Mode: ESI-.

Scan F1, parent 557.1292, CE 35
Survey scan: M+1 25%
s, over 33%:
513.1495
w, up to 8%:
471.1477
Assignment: Tentative composition C27H25O13-. A better scan would help confirm this. Some main peaks are unassigned, so the spectrum may be mixed. Eluted at 3447 s.

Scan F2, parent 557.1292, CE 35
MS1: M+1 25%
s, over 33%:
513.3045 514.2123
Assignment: Tentative composition C27H25O13-. A better scan would help confirm this. Some main peaks are unassigned, so the spectrum may be mixed. Eluted at 3447 s.

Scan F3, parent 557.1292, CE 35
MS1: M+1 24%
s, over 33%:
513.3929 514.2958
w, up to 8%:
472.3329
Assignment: Tentative composition C27H25O13-. A better scan would help confirm this. Some main peaks are unassigned, so the spectrum may be mixed. Eluted at 3449 s.

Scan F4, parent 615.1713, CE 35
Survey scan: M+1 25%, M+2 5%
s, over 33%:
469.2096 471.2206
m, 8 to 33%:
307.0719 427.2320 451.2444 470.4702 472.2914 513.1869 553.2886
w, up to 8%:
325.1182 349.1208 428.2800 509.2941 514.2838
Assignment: Composition C30H31O14-; not identified further. A better scan would help confirm this. Some main peaks are unassigned, so the spectrum may be mixed. Eluted at 3450 s.

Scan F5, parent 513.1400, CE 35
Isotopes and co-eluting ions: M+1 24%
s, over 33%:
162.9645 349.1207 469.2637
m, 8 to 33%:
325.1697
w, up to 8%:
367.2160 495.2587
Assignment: Composition C26H25O11-; not identified further. A better scan would help confirm this. Some main peaks are unassigned, so the spectrum may be mixed. Eluted at 3450 s.

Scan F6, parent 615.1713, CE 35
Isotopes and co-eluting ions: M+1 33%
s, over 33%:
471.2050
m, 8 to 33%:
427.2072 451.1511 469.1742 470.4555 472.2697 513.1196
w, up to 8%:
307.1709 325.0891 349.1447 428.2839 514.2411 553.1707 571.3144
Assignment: Composition C30H31O14-; not identified further. A better scan would help confirm this. Eluted at 3451 s.

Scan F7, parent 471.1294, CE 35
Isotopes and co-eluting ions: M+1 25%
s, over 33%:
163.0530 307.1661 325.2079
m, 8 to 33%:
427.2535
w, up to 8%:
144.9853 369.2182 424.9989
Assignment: Composition C24H23O10-; not identified further. A better scan would help confirm this. Some main peaks are unassigned, so the spectrum may be mixed. Eluted at 3452 s.

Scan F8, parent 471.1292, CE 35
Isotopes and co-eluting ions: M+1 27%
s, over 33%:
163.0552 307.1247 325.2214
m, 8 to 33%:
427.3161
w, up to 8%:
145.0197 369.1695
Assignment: Composition C24H23O10-; not identified further. A better scan would help confirm this. Some main peaks are unassigned, so the spectrum may be mixed. Eluted at 3453 s.

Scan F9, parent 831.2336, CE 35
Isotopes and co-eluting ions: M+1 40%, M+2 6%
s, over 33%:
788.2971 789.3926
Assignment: Tentative composition C39H43O20-. A better scan would help confirm this. Some main peaks are unassigned, so the spectrum may be mixed. Eluted at 3454 s.

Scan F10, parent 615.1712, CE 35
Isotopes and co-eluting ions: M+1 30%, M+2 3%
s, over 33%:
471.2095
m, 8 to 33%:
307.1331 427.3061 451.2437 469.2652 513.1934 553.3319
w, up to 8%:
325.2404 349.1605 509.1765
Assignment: Composition C30H31O14-; not identified further. A better scan would help confirm this. Some main peaks are unassigned, so the spectrum may be mixed. Eluted at 3456 s.

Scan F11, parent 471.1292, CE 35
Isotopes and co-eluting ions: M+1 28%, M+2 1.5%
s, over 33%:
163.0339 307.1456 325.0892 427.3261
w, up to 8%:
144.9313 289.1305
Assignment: Composition C24H23O10-; not identified further. A better scan would help confirm this. Some main peaks are unassigned, so the spectrum may be mixed. Eluted at 3456 s.

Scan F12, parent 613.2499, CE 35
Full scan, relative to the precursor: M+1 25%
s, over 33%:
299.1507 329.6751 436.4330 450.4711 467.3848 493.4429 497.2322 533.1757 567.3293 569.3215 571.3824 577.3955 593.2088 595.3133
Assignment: Tentative composition C29H41O14-. Some main peaks are unassigned, so the spectrum may be mixed. Eluted at 3456 s.

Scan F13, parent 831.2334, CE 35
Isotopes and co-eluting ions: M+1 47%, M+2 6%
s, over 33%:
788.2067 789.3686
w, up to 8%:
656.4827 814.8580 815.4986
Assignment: Tentative composition C39H43O20-. A better scan would help confirm this. Some main peaks are unassigned, so the spectrum may be mixed. Eluted at 3456 s.

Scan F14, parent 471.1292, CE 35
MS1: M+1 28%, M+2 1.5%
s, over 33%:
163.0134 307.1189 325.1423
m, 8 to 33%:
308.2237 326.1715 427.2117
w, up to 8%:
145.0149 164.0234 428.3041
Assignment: Composition C24H23O10-; not identified further. A better scan would help confirm this. Eluted at 3457 s.

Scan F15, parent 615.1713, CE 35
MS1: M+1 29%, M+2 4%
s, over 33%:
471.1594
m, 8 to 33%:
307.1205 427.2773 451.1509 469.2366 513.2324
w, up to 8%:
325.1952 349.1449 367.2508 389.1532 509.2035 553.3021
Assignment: Composition C30H31O14-; not identified further. A better scan would help confirm this. Some main peaks are unassigned, so the spectrum may be mixed. Eluted at 3458 s.

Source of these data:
Listed for the study as a whole: Petroselinum crispum, blank sample
Instrument: LTQ-FT (Thermo Fisher Scientific)
Sample: cultivar: Paramount; tissue: shoot; organism: Petroselinum crispum
Data set: LC-MS analysis of parsley
